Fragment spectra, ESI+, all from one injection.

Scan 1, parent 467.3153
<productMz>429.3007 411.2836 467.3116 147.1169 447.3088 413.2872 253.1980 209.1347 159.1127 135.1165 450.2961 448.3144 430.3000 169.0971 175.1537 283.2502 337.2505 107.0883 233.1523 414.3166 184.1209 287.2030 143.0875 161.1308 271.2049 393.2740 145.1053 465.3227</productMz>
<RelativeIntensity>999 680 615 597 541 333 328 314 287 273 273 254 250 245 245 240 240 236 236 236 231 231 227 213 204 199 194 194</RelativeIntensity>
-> Ion formula probably C30H43O4+. Much of the strong signal is not assigned to this ion. Observed at 5.0 min.

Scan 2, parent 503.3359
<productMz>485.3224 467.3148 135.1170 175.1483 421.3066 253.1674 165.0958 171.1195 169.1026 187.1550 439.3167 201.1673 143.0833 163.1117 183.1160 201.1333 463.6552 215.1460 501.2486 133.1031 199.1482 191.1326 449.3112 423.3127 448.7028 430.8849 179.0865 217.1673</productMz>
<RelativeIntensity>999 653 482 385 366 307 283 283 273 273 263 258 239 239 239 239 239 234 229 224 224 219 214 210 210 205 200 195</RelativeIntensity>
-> The ion is C30H47O6+. Observed at 5.1 min.

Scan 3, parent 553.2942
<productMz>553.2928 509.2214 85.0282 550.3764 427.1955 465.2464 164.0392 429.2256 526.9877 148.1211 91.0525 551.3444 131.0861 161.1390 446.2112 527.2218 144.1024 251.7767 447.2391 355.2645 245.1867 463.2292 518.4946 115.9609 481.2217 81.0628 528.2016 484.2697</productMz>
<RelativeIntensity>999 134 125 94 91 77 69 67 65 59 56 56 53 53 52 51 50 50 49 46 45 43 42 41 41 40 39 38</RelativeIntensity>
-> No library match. No formula scored well. By mass alone: 161.1390 C6H17N4O+, 85.0282 C4H5O2+. Observed at 5.2 min.

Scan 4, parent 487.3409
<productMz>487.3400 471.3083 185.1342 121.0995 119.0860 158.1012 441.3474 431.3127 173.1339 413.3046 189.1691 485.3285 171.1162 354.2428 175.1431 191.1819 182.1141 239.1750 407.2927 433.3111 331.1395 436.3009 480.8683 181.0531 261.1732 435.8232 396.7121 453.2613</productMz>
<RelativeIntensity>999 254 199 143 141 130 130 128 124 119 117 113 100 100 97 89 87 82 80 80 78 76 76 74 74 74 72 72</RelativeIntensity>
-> The ion is C30H47O5+. Observed at 5.3 min.

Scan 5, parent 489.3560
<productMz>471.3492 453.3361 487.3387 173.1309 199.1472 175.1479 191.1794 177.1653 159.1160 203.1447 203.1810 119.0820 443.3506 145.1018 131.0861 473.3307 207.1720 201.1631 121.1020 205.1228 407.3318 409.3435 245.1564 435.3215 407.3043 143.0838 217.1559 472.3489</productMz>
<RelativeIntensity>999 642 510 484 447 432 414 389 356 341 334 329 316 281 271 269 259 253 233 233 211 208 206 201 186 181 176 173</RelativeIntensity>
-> The ion is C30H49O5+. Observed at 5.4 min.

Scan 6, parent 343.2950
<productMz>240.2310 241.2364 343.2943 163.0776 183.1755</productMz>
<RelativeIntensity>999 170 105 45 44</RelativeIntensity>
<assignment>"C15H30NO+" "" "C19H39N2O3+ (precursor)" "" ""</assignment>
-> The ion is C19H39N2O3+. Class: Carboxylic acids and derivatives. This scan alone may not settle the call. Observed at 5.5 min.

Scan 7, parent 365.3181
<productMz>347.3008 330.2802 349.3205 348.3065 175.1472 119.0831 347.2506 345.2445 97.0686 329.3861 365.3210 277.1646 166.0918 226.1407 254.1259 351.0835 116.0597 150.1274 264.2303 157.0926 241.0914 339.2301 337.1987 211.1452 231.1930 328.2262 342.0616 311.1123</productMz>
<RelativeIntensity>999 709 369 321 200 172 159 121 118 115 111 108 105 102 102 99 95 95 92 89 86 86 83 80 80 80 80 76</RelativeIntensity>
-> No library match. No formula scored well. Neutral losses: H2O + NH3 to 330.2802. By mass alone: 150.1274 C10H16N+. Observed at 5.6 min.

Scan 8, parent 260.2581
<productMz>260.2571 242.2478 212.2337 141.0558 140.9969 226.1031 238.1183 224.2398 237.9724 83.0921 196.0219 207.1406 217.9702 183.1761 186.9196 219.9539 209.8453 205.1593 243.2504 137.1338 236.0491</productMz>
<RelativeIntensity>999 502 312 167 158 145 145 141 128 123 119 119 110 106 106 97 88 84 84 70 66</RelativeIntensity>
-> Ion C15H34NO2+, likely [M+H]+ of C15H33NO2; structure open. Observed at 5.7 min.

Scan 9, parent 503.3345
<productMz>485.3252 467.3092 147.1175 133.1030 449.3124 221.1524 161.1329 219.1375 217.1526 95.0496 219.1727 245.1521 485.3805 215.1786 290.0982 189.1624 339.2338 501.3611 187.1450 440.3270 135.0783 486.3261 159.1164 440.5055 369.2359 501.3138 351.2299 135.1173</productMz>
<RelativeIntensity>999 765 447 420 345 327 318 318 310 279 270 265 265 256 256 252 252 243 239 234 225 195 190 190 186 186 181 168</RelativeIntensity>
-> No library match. No formula scored well. By mass alone: 159.1164 C12H15+. Observed at 5.7 min.

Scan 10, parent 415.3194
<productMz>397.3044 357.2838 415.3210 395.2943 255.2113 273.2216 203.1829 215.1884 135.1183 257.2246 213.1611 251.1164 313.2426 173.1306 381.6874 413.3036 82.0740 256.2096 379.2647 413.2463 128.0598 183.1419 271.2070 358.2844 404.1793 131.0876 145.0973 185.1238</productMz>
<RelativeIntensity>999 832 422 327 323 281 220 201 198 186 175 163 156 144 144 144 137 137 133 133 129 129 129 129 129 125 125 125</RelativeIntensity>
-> Ion formula probably C27H43O3+. Much of the strong signal is not assigned to this ion. Observed at 5.8 min.

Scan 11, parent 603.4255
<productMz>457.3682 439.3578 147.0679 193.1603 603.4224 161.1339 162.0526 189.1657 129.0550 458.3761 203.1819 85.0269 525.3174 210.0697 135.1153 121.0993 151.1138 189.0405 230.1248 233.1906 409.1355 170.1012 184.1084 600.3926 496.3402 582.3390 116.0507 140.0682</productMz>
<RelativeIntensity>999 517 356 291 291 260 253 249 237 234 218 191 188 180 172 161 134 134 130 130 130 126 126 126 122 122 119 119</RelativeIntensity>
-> Ion formula probably C36H59O7+. Much of the strong signal is not assigned to this ion. Observed at 5.9 min.

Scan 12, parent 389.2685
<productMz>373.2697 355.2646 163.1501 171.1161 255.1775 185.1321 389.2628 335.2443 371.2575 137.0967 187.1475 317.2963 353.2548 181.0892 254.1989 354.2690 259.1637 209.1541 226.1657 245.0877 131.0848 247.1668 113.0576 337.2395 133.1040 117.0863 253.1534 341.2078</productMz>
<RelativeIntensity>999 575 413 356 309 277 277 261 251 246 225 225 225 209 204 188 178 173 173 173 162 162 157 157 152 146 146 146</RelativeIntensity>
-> Ion formula probably C24H37O4+. Much of the strong signal is not assigned to this ion. Observed at 6.0 min.

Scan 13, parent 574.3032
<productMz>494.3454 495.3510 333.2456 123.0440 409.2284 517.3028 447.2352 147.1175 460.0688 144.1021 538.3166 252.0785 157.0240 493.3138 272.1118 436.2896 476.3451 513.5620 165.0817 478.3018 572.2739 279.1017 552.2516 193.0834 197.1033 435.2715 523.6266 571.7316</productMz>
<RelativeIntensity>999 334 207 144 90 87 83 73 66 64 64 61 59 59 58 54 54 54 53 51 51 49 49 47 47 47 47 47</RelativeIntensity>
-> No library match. No formula scored well. Neutral losses: SO3 to 494.3454. By mass alone: 144.1021 C7H14NO2+, 123.0440 C7H7O2+. Observed at 6.0 min.

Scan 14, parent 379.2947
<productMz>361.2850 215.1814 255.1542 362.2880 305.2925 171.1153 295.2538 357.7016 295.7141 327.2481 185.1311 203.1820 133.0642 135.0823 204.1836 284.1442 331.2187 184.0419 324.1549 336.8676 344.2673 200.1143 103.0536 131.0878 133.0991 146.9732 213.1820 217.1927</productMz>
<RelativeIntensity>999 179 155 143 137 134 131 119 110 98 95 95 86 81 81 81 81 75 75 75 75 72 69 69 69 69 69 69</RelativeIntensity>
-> Ion C22H39N2O3+, likely [M+H]+ of C22H38N2O3; structure open. Observed at 6.0 min.

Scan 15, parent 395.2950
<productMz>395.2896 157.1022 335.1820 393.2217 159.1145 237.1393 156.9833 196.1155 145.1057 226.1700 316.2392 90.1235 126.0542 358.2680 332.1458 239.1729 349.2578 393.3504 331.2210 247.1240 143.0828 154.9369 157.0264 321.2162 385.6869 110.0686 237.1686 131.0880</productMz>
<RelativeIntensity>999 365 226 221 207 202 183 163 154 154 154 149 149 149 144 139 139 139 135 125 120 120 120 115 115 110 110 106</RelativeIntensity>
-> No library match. No formula scored well. By mass alone: 126.0542 C6H8NO2+. Observed at 6.0 min.

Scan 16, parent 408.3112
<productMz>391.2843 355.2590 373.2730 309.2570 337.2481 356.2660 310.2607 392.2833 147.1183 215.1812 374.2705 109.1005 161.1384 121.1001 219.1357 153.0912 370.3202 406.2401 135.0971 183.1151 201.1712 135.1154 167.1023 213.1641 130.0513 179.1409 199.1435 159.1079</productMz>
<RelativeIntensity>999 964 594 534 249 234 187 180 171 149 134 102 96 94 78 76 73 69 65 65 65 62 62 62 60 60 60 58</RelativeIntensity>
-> The ion is C24H42NO4+. This scan alone may not settle the call. Observed at 6.2 min.

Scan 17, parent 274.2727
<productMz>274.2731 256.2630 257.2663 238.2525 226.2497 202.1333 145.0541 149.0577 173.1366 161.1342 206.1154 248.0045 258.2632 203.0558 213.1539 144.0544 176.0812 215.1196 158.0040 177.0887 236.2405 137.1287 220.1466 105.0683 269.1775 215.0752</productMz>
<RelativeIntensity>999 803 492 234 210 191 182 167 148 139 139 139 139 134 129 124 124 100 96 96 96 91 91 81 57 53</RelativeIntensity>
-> Ion formula probably C16H36NO2+. Much of the strong signal is not assigned to this ion. Observed at 6.2 min.

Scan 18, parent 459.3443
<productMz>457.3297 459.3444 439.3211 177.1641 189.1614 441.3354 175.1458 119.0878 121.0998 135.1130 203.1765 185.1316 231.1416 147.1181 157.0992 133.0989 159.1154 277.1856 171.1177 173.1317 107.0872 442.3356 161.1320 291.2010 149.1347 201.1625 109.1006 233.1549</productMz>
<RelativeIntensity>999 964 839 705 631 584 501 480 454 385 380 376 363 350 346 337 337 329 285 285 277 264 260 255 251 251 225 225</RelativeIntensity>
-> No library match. No formula scored well. By mass alone: 173.1317 C13H17+, 161.1320 C12H17+, 109.1006 C8H13+. Observed at 6.2 min.

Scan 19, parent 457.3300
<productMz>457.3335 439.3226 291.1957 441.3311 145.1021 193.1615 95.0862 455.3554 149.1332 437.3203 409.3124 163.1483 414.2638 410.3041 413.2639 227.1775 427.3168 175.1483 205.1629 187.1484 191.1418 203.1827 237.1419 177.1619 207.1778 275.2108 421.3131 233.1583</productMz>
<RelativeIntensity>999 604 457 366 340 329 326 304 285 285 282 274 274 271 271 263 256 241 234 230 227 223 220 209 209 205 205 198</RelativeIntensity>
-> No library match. No formula scored well. Observed at 6.2 min.

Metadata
Sample origin: Mus musculus
MS platform: maXis
Dataset: CalTech murine model autism study
